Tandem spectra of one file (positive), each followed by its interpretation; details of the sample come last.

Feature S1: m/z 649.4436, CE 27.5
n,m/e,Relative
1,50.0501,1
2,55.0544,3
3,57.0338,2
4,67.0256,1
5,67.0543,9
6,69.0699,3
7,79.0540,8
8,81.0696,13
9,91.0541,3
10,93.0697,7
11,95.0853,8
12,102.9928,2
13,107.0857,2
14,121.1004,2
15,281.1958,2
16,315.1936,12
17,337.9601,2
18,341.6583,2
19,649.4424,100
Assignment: Best ion formula, uncertain: C34H66O9P+.
Peak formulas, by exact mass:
  m/z 55.0544 C4H7+
  m/z 57.0338 C3H5O+
  m/z 67.0543 C5H7+
  m/z 69.0699 C5H9+
  m/z 79.0540 C6H7+
  m/z 81.0696 C6H9+
  m/z 91.0541 C7H7+
  m/z 93.0697 C7H9+
  m/z 95.0853 C7H11+
  m/z 107.0857 C8H11+
  m/z 121.1004 C9H13+
  m/z 281.1958 C13H29O6+
  m/z 315.1936 C13H32O6P+
  m/z 649.4424 precursor
Candidates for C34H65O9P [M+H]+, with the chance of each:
  CC=CCCCCCCCCCC(=O)OC(COC(=O)CCCCCCCCCCCCCCC)COP(=O)(O)OCCO (0.16)
  not listed (0.84)

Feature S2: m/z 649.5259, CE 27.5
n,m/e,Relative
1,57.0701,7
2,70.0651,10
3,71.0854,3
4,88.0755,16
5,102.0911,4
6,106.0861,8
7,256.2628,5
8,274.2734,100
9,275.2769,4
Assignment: By mass alone: 106.0861 C4H12NO2+, 88.0755 C4H10NO+, 70.0651 C4H8N+, 57.0701 C4H9+. Formula candidates: C37H69N4O5+ (score 0.43, explains 94%).

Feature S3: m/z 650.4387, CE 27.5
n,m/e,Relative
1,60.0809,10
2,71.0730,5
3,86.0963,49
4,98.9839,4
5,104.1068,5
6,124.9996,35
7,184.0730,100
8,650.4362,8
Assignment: Probably PC 25:1;O, C33H65NO9P, as [M]+.
Peak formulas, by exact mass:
  m/z 60.0809 C3H10N+
  m/z 86.0963 C5H12N+
  m/z 98.9839 H4O4P+
  m/z 104.1068 C5H14NO+
  m/z 124.9996 C2H6O4P+
  m/z 184.0730 C5H15NO4P+
  m/z 650.4362 precursor

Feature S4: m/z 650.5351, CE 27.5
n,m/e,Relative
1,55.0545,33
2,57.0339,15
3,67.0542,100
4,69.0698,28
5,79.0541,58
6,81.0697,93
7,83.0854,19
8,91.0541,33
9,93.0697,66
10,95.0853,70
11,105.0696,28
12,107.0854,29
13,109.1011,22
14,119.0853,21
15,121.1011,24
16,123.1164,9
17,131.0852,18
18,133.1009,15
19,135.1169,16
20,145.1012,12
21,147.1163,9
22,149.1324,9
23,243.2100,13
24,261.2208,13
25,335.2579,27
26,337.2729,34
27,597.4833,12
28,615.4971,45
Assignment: Best ion formula, uncertain: C39H72NO6+.
Peak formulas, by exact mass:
  m/z 55.0545 C4H7+
  m/z 57.0339 C3H5O+
  m/z 67.0542 C5H7+
  m/z 69.0698 C5H9+
  m/z 79.0541 C6H7+
  m/z 81.0697 C6H9+
  m/z 83.0854 C6H11+
  m/z 91.0541 C7H7+
  m/z 93.0697 C7H9+
  m/z 95.0853 C7H11+
  m/z 105.0696 C8H9+
  m/z 107.0854 C8H11+
  m/z 109.1011 C8H13+
  m/z 119.0853 C9H11+
  m/z 121.1011 C9H13+
  m/z 123.1164 C9H15+
  m/z 131.0852 C10H11+
  m/z 133.1009 C10H13+
  m/z 135.1169 C10H15+
  m/z 145.1012 C11H13+
  m/z 147.1163 C11H15+
  m/z 149.1324 C11H17+
  m/z 243.2100 C18H27+
  m/z 261.2208 C18H29O+
  m/z 335.2579 C21H35O3+
  m/z 337.2729 C21H37O3+
  m/z 615.4971 C39H67O5+ (loss of H2O + NH3)

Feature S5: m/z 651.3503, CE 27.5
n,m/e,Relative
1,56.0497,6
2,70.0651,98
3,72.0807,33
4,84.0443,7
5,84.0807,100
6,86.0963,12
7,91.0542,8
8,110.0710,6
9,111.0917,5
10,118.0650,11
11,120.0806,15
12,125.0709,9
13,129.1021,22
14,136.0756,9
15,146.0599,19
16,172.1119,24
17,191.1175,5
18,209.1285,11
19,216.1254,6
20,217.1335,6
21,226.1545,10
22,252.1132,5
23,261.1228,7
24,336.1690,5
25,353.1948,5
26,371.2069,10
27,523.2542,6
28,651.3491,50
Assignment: Best ion formula, uncertain: C34H47N6O7+. The call may need more than this one scan.
Peak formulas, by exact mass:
  m/z 56.0497 C3H6N+
  m/z 70.0651 C4H8N+
  m/z 72.0807 C4H10N+
  m/z 84.0443 C4H6NO+
  m/z 84.0807 C5H10N+
  m/z 86.0963 C5H12N+
  m/z 91.0542 C7H7+
  m/z 110.0710 C5H8N3+
  m/z 111.0917 C6H11N2+
  m/z 118.0650 C8H8N+
  m/z 120.0806 C8H10N+
  m/z 125.0709 C6H9N2O+
  m/z 129.1021 C6H13N2O+
  m/z 136.0756 C8H10NO+
  m/z 146.0599 C9H8NO+
  m/z 172.1119 C12H14N+
  m/z 191.1175 C11H15N2O+
  m/z 209.1285 C11H17N2O2+
  m/z 217.1335 C13H17N2O+
  m/z 226.1545 C11H20N3O2+
  m/z 252.1132 C15H14N3O+
  m/z 261.1228 C14H17N2O3+
  m/z 353.1948 C19H29O6+
  m/z 523.2542 C28H35N4O6+ (loss of C6H12N2O)
  m/z 651.3491 precursor

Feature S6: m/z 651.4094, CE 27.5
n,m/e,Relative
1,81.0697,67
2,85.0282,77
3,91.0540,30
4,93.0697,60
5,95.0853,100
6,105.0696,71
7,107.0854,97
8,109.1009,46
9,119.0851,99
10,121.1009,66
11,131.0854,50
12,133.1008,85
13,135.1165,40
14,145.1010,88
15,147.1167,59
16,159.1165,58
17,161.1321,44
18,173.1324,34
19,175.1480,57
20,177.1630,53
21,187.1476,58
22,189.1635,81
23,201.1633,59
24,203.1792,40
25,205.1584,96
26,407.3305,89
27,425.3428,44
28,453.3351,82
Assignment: By mass alone: 173.1324 C13H17+, 161.1321 C12H17+, 159.1165 C12H15+, 147.1167 C11H15+, 145.1010 C11H13+, 135.1165 C10H15+, 133.1008 C10H13+, 131.0854 C10H11+, 121.1009 C9H13+, 119.0851 C9H11+, 109.1009 C8H13+, 107.0854 C8H11+, 105.0696 C8H9+, 95.0853 C7H11+, 93.0697 C7H9+, 91.0540 C7H7+, 85.0282 C4H5O2+, 81.0697 C6H9+.

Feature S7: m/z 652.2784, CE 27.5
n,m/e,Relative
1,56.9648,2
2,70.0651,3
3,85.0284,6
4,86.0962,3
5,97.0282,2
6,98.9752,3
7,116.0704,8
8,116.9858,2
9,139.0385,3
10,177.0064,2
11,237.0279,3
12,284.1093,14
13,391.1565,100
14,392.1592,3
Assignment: By mass alone: 116.0704 C5H10NO2+, 85.0284 C4H5O2+.

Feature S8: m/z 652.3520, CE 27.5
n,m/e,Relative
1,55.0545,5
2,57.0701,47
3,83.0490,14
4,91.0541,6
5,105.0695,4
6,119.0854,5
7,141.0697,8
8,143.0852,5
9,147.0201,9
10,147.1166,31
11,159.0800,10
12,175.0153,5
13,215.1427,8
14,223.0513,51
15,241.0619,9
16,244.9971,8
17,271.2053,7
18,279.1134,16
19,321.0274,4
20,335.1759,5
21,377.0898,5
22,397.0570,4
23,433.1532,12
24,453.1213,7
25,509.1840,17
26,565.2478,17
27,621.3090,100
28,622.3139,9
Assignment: Neutral losses: CH5N to 621.3090. By mass alone: 147.1166 C11H15+, 143.0852 C11H11+, 141.0697 C11H9+, 91.0541 C7H7+, 83.0490 C5H7O+, 57.0701 C4H9+, 55.0545 C4H7+. Formula candidates: C34H56NO7P2+ (score 0.35, explains 96%).

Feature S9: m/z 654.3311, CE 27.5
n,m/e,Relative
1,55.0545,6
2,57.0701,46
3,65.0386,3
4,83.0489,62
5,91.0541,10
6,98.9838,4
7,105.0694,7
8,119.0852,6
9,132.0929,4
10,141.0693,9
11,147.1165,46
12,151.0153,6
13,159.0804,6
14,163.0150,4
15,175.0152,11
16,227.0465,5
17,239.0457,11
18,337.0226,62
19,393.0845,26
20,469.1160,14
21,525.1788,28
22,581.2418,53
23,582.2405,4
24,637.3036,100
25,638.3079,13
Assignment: [M+NH4]+ of C33H50O8P2; best candidate, uncertain: CC(C)(C)c1ccc(OP2(=O)OCC3(CO2)COP(=O)(Oc2ccc(C(C)(C)C)cc2C(C)(C)C)OC3)c(C(C)(C)C)c1.
Peak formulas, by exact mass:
  m/z 55.0545 C4H7+
  m/z 57.0701 C4H9+
  m/z 83.0489 C5H7O+
  m/z 91.0541 C7H7+
  m/z 105.0694 C8H9+
  m/z 119.0852 C9H11+
  m/z 141.0693 C11H9+
  m/z 147.1165 C11H15+
  m/z 151.0153 C4H8O4P+
  m/z 159.0804 C11H11O+
  m/z 163.0150 C5H8O4P+
  m/z 175.0152 C6H8O4P+
  m/z 227.0465 C10H12O4P+
  m/z 239.0457 C11H12O4P+
  m/z 337.0226 C11H15O8P2+
  m/z 393.0845 C15H23O8P2+
  m/z 469.1160 C21H27O8P2+ (loss of C12H27N)
  m/z 525.1788 C25H35O8P2+ (loss of C8H19N)
  m/z 581.2418 C29H43O8P2+ (loss of C4H11N)
  m/z 637.3036 C33H51O8P2+ (loss of NH3)
Candidates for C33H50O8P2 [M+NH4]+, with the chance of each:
  CC(C)(C)c1ccc(OP2(=O)OCC3(CO2)COP(=O)(Oc2ccc(C(C)(C)C)cc2C(C)(C)C)OC3)c(C(C)(C)C)c1 (0.51)
  not listed (0.49)

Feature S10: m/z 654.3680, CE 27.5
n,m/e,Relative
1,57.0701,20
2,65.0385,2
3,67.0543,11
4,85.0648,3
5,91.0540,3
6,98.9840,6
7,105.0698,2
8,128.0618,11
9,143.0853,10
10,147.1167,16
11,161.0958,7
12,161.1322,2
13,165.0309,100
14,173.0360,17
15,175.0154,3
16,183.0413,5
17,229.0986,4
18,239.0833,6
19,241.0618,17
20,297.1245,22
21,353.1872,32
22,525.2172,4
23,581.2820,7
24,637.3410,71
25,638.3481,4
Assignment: Neutral losses: NH3 to 637.3410. By mass alone: 147.1167 C11H15+, 143.0853 C11H11+, 67.0543 C5H7+, 57.0701 C4H9+.

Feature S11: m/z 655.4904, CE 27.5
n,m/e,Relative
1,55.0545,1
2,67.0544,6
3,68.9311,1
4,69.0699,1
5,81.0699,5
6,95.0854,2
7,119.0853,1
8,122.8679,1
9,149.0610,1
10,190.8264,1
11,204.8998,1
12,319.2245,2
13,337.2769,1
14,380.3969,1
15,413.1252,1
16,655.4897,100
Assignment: Best ion formula, uncertain: C39H68NaO6+.
Peak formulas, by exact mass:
  m/z 55.0545 C4H7+
  m/z 67.0544 C5H7+
  m/z 69.0699 C5H9+
  m/z 81.0699 C6H9+
  m/z 95.0854 C7H11+
  m/z 119.0853 C9H11+
  m/z 319.2245 C18H32NaO3+
  m/z 655.4897 precursor

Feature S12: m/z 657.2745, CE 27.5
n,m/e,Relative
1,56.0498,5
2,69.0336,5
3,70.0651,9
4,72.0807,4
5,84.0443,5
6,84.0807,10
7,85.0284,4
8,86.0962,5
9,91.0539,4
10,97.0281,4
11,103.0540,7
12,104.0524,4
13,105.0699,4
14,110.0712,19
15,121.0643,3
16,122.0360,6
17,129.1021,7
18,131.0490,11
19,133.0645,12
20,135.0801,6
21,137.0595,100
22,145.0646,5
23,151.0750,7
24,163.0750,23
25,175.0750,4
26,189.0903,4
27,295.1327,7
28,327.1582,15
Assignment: Best ion formula, uncertain: C31H45O15+.
Peak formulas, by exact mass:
  m/z 69.0336 C4H5O+
  m/z 103.0540 C8H7+
  m/z 131.0490 C9H7O+
  m/z 133.0645 C9H9O+
  m/z 135.0801 C9H11O+
  m/z 137.0595 C8H9O2+
  m/z 145.0646 C10H9O+
  m/z 151.0750 C9H11O2+
  m/z 163.0750 C10H11O2+
  m/z 175.0750 C11H11O2+
  m/z 189.0903 C12H13O2+
  m/z 295.1327 C19H19O3+
  m/z 327.1582 C20H23O4+

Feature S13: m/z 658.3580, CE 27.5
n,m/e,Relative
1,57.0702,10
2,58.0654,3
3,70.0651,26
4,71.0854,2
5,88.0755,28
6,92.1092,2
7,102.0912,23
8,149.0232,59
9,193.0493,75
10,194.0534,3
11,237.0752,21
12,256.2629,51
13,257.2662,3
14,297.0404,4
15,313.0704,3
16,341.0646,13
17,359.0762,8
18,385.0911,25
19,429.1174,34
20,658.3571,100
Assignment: Formula candidates: C36H52NO10+ (score 0.64, explains 92%). If C36H52NO10+: fragment formulas: 429.1174 C22H21O9+, 385.0911 C20H17O8+, 359.0762 C18H15O8+, 341.0646 C18H13O7+, 313.0704 C17H13O6+, 256.2629 C16H34NO+, 237.0752 C12H13O5+, 193.0493 C10H9O4+, 149.0232 C8H5O3+, 57.0702 C4H9+.

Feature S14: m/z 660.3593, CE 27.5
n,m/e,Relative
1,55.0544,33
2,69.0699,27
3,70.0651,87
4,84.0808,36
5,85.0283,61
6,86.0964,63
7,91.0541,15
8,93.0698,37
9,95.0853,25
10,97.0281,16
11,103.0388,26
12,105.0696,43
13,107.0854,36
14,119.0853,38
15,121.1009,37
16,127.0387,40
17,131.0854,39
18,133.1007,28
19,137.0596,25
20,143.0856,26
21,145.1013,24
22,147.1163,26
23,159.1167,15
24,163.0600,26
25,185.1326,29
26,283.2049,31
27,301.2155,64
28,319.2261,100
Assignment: Formula candidates: C32H54NO13+ (score 0.60, explains 100%). If C32H54NO13+: fragment formulas: 319.2261 C20H31O3+, 301.2155 C20H29O2+, 283.2049 C20H27O+, 185.1326 C14H17+, 163.0600 C6H11O5+, 159.1167 C12H15+, 147.1163 C11H15+, 145.1013 C11H13+, 143.0856 C11H11+, 137.0596 C8H9O2+, 133.1007 C10H13+, 131.0854 C10H11+, 127.0387 C6H7O3+, 121.1009 C9H13+, 119.0853 C9H11+, 107.0854 C8H11+, 105.0696 C8H9+, 103.0388 C4H7O3+, 97.0281 C5H5O2+, 95.0853 C7H11+, 93.0698 C7H9+, 91.0541 C7H7+, 85.0283 C4H5O2+, 69.0699 C5H9+, 55.0544 C4H7+.

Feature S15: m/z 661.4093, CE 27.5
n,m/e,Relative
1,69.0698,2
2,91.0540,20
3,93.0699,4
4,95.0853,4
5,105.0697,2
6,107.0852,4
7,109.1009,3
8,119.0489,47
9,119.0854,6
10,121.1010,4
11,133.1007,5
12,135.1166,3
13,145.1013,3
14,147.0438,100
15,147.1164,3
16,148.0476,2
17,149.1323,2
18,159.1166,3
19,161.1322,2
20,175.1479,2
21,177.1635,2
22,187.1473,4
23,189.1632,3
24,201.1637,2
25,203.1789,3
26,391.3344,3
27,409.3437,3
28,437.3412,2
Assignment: Tentatively CC(=O)OC1CC2(C)C3CCC4(C)C(=CCC5(C(=O)O)CCC(C)(C)CC45)C3(C)CCC2C(C)(C)C1OC(=O)C=Cc1ccc(O)cc1 or a related isomer (C41H56O7, [M+H]+).
Peak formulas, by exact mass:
  m/z 91.0540 C7H7+
  m/z 95.0853 C7H11+
  m/z 119.0489 C8H7O+
  m/z 119.0854 C9H11+
  m/z 121.1010 C9H13+
  m/z 133.1007 C10H13+
  m/z 147.0438 C9H7O2+
  m/z 187.1473 C14H19+
Candidates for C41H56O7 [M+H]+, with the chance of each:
  CC(=O)OC1CC2(C)C3CCC4(C)C(=CCC5(C(=O)O)CCC(C)(C)CC45)C3(C)CCC2C(C)(C)C1OC(=O)C=Cc1ccc(O)cc1 (0.16)
  not listed (0.84)

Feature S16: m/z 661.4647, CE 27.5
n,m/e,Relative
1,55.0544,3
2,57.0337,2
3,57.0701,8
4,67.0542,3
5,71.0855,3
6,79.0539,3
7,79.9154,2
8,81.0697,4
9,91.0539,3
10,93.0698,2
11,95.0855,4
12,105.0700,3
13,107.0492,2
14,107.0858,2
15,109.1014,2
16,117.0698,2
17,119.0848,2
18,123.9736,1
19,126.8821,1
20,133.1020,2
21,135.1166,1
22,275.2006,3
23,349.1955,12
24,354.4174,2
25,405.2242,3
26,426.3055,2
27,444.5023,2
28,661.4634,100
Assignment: Best ion formula, uncertain: C37H66NaO8+.
Peak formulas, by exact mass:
  m/z 55.0544 C4H7+
  m/z 57.0337 C3H5O+
  m/z 57.0701 C4H9+
  m/z 67.0542 C5H7+
  m/z 71.0855 C5H11+
  m/z 79.0539 C6H7+
  m/z 81.0697 C6H9+
  m/z 91.0539 C7H7+
  m/z 93.0698 C7H9+
  m/z 95.0855 C7H11+
  m/z 105.0700 C8H9+
  m/z 107.0492 C7H7O+
  m/z 107.0858 C8H11+
  m/z 109.1014 C8H13+
  m/z 117.0698 C9H9+
  m/z 119.0848 C9H11+
  m/z 135.1166 C10H15+
  m/z 275.2006 C18H27O2+
  m/z 405.2242 C21H34NaO6+
  m/z 661.4634 precursor

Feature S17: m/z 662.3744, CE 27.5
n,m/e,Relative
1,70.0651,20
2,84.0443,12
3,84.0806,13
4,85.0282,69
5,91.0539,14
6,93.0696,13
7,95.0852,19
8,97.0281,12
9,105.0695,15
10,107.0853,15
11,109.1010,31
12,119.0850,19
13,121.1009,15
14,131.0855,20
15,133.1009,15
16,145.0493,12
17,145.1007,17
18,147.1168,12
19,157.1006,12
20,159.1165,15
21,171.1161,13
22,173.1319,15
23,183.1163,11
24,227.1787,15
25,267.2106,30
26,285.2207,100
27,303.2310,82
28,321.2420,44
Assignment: Ion C32H56NO13+, likely [M+NH4]+ of C32H52O13; structure open.
Peak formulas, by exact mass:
  m/z 85.0282 C4H5O2+
  m/z 91.0539 C7H7+
  m/z 93.0696 C7H9+
  m/z 95.0852 C7H11+
  m/z 97.0281 C5H5O2+
  m/z 105.0695 C8H9+
  m/z 107.0853 C8H11+
  m/z 109.1010 C8H13+
  m/z 119.0850 C9H11+
  m/z 121.1009 C9H13+
  m/z 131.0855 C10H11+
  m/z 133.1009 C10H13+
  m/z 145.0493 C6H9O4+
  m/z 145.1007 C11H13+
  m/z 147.1168 C11H15+
  m/z 157.1006 C12H13+
  m/z 159.1165 C12H15+
  m/z 171.1161 C13H15+
  m/z 173.1319 C13H17+
  m/z 183.1163 C14H15+
  m/z 227.1787 C17H23+
  m/z 267.2106 C20H27+
  m/z 285.2207 C20H29O+
  m/z 303.2310 C20H31O2+
  m/z 321.2420 C20H33O3+
Candidates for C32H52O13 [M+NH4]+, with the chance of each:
  Virescenoside r, C=CC1(C)CCC2C(=CCC3C2(C)CC(O)C(O)C3(C)COC2OC(COC3OC(CO)C(O)C(O)C3O)C(O)C(O)C2O)C1 (0.14)
  C=CC1(C)CCC2C(=CCC3C2(C)CC(O)C(OC2OC(CO)C(OC4OC(CO)C(O)C(O)C4O)C(O)C2O)C3(C)CO)C1 (0.06)
  not listed (0.80)

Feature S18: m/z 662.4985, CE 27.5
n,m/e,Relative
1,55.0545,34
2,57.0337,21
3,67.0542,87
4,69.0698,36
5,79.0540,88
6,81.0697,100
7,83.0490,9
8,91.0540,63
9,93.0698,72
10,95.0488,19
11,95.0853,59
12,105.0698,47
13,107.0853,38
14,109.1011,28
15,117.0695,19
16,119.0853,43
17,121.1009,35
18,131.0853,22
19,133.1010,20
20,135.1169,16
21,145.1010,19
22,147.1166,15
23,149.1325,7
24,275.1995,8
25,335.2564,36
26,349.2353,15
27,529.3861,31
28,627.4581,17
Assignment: Best ion formula, uncertain: C39H68NO7+.
Peak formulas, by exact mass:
  m/z 55.0545 C4H7+
  m/z 57.0337 C3H5O+
  m/z 67.0542 C5H7+
  m/z 69.0698 C5H9+
  m/z 79.0540 C6H7+
  m/z 81.0697 C6H9+
  m/z 83.0490 C5H7O+
  m/z 91.0540 C7H7+
  m/z 93.0698 C7H9+
  m/z 95.0488 C6H7O+
  m/z 95.0853 C7H11+
  m/z 105.0698 C8H9+
  m/z 107.0853 C8H11+
  m/z 109.1011 C8H13+
  m/z 117.0695 C9H9+
  m/z 119.0853 C9H11+
  m/z 121.1009 C9H13+
  m/z 131.0853 C10H11+
  m/z 133.1010 C10H13+
  m/z 135.1169 C10H15+
  m/z 145.1010 C11H13+
  m/z 147.1166 C11H15+
  m/z 149.1325 C11H17+
  m/z 275.1995 C18H27O2+
  m/z 335.2564 C21H35O3+
  m/z 529.3861 C33H53O5+ (loss of C6H15NO2)

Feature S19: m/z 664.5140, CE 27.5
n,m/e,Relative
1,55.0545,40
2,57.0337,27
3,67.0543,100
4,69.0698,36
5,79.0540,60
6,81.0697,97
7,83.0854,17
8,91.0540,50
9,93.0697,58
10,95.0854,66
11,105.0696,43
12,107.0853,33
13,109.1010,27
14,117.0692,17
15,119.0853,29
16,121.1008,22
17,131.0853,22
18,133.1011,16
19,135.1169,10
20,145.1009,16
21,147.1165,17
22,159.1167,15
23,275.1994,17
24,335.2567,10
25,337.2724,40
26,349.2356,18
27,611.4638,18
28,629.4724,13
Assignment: Best ion formula, uncertain: C39H70NO7+.
Peak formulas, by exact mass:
  m/z 55.0545 C4H7+
  m/z 57.0337 C3H5O+
  m/z 67.0543 C5H7+
  m/z 69.0698 C5H9+
  m/z 79.0540 C6H7+
  m/z 81.0697 C6H9+
  m/z 83.0854 C6H11+
  m/z 91.0540 C7H7+
  m/z 93.0697 C7H9+
  m/z 95.0854 C7H11+
  m/z 105.0696 C8H9+
  m/z 107.0853 C8H11+
  m/z 109.1010 C8H13+
  m/z 117.0692 C9H9+
  m/z 119.0853 C9H11+
  m/z 121.1008 C9H13+
  m/z 131.0853 C10H11+
  m/z 133.1011 C10H13+
  m/z 135.1169 C10H15+
  m/z 145.1009 C11H13+
  m/z 147.1165 C11H15+
  m/z 159.1167 C12H15+
  m/z 275.1994 C18H27O2+
  m/z 335.2567 C21H35O3+
  m/z 337.2724 C21H37O3+
  m/z 349.2356 C21H33O4+
  m/z 611.4638 C39H63O5+ (loss of 2 H2O + NH3)

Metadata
Species named by the depositors: Manihot esculenta
MS platform: Q Exactive
Project: Reference metabolome of Manihot esculenta, several tissues, redundant spectra removed
